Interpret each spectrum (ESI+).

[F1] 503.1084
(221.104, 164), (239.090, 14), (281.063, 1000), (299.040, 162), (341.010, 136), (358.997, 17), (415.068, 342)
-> Reads as siloxane background ion. A better scan would help confirm this. Retention 18.6 min.

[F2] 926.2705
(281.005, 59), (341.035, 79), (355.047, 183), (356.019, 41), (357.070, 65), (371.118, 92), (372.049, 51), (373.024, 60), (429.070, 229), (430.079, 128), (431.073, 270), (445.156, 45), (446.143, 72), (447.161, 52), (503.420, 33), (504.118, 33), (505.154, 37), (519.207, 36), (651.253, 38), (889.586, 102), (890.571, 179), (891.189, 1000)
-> Reads as siloxane background ion. A better scan would help confirm this. Retention 17.5 min.

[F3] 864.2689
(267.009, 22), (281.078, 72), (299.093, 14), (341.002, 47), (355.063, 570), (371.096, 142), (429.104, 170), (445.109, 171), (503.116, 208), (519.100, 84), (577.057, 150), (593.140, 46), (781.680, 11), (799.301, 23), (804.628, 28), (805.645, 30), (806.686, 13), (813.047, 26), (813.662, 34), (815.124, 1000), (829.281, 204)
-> Reads as siloxane background ion. A better scan would help confirm this. Retention 18.7 min.

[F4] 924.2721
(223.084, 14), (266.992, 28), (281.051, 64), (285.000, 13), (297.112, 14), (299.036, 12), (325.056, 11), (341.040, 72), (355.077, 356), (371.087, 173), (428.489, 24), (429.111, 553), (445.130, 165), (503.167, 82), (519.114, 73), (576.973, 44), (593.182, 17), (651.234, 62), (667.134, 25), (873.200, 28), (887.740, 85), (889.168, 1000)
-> Reads as siloxane background ion. A better scan would help confirm this. Retention 17.4 min.

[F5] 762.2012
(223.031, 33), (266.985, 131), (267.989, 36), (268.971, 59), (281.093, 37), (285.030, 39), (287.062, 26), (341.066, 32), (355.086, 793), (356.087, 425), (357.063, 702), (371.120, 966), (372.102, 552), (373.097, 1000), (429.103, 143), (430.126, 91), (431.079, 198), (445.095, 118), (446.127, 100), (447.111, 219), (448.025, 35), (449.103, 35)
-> Reads as siloxane background ion. A better scan would help confirm this. Retention 17.8 min.

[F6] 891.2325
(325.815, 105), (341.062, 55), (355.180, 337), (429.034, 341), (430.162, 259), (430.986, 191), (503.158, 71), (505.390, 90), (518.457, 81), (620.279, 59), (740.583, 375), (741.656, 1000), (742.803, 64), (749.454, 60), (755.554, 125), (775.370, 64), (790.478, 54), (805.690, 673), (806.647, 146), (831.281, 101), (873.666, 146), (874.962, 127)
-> Tentative composition C42H44NaO20+. Some main peaks are unassigned, so the spectrum may be mixed. Retention 17.5 min.

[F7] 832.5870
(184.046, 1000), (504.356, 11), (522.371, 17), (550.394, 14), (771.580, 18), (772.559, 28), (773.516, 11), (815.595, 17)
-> Tentative composition C48H83NO8P+. A better scan would help confirm this. Retention 18.3 min.

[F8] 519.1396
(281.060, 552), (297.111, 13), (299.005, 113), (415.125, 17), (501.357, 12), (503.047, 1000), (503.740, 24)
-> Reads as siloxane background ion. A better scan would help confirm this. Retention 18.6 min.

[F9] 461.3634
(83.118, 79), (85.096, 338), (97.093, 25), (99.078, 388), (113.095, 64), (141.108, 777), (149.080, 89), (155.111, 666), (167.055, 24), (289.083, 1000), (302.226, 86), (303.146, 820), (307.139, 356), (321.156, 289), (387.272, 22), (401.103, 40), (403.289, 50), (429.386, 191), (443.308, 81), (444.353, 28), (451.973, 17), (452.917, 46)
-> The ion is C29H49O4+. A better scan would help confirm this. Some main peaks are unassigned, so the spectrum may be mixed. Retention 17.9 min.

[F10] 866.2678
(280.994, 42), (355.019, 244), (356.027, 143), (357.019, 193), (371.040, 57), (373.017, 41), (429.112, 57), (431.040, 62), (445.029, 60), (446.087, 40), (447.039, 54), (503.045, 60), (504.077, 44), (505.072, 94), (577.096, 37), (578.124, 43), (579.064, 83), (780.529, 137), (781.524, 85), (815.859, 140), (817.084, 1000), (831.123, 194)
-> Reads as siloxane background ion. A better scan would help confirm this. Retention 18.7 min.

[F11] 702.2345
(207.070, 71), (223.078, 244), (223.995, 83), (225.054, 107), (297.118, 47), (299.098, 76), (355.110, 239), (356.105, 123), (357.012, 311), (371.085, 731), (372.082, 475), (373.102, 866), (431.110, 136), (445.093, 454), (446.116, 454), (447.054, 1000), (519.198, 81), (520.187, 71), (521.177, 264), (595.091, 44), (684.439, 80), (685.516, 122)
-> Reads as siloxane background ion. A better scan would help confirm this. Retention 18.3 min.

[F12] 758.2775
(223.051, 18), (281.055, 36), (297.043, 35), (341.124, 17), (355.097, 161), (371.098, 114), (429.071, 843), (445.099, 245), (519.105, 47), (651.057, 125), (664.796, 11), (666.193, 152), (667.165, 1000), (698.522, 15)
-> Reads as siloxane background ion. A better scan would help confirm this. Retention 18.3 min.

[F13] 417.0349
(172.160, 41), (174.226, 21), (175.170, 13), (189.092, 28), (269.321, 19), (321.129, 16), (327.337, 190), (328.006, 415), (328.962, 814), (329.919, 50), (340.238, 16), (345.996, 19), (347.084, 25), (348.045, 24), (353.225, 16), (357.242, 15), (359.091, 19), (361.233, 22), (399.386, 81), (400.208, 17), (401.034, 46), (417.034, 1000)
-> Reads as inorganic or metal-containing ion. A better scan would help confirm this. Retention 18.6 min.

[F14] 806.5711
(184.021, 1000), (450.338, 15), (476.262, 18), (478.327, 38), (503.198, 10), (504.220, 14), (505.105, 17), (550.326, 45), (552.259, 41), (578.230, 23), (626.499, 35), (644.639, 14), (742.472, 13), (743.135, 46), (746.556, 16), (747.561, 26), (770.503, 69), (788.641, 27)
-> Tentative composition C46H81NO8P+. A better scan would help confirm this. Retention 18.3 min.

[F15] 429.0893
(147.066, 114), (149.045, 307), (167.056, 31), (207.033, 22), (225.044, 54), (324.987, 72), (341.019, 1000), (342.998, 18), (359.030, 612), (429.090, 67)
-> Reads as siloxane background ion. Retention 17.4 min.

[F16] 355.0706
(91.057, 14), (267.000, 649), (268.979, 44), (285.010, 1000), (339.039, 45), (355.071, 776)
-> Reads as siloxane background ion. Retention 17.4 min.

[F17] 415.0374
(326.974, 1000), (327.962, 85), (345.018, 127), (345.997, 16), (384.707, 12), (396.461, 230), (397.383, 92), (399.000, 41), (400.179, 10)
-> Reads as inorganic or metal-containing ion. A better scan would help confirm this. Retention 18.5 min.

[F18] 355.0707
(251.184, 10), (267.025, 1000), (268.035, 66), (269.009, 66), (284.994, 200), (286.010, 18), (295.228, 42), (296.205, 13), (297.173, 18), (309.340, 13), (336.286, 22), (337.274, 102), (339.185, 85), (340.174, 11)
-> Reads as siloxane background ion. A better scan would help confirm this. Retention 18.4 min.

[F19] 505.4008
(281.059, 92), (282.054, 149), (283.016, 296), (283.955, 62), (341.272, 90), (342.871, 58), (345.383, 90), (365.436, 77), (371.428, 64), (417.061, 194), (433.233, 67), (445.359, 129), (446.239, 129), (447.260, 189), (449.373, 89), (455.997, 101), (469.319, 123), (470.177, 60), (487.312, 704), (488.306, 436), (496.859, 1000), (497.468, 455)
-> Tentative composition C30H53N2O4+. A better scan would help confirm this. Some main peaks are unassigned, so the spectrum may be mixed. Retention 18.0 min.

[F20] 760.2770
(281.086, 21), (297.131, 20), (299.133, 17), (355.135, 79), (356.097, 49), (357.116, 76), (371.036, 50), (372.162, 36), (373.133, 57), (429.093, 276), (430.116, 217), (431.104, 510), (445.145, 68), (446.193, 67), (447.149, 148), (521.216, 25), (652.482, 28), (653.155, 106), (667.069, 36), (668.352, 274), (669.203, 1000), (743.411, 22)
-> Reads as siloxane background ion. A better scan would help confirm this. Retention 18.3 min.

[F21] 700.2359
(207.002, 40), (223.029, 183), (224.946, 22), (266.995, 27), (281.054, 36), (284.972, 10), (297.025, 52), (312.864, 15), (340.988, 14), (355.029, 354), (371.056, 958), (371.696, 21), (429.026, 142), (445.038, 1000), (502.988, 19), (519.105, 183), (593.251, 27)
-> Reads as siloxane background ion. A better scan would help confirm this. Retention 18.1 min.

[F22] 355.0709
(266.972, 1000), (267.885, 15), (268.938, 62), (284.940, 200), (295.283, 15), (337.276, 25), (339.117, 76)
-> Reads as inorganic or metal-containing ion. Retention 18.8 min.

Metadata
Species: Homo sapiens
Acquired on: LTQ Velos ETD
Method: lipidomics LC-MS/MS positive mode
Material: cerebrospinal fluid
Clinical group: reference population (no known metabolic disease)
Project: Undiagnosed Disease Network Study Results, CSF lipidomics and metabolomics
